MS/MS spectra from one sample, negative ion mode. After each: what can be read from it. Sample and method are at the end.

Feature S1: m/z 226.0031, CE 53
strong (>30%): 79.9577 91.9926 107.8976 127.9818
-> Likely inorganic or metal-containing ion. Confidence 0.65. It comes off at 251 s.

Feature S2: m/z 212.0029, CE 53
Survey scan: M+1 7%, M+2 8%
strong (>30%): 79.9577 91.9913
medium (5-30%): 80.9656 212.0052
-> Likely inorganic or metal-containing ion. Confidence 0.80. It comes off at 254 s.

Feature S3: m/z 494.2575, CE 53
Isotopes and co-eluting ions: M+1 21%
strong (>30%): 79.9580 494.2574 [C26H40NO6S- (precursor)]
medium (5-30%): 75.1070 78.9475 80.9657 [HO3S-] 91.9927 161.9001 257.2814 260.8935 384.0063
-> Best ion formula, uncertain: C26H40NO6S-. Another ion of the same compound would help confirm this. Confidence 0.90. It comes off at 254 s.

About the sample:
Organism: Mus musculus
Mass spectrometer: Thermo Q Exactive Orbitrap
Sample metadata: material: duodenum intestinal content; treatment: intracerebroventricular leptin; dose: 3 µg per mouse; time: 4 h after injection; treatment group: Leptin; sample source: Intestinal content
Dataset: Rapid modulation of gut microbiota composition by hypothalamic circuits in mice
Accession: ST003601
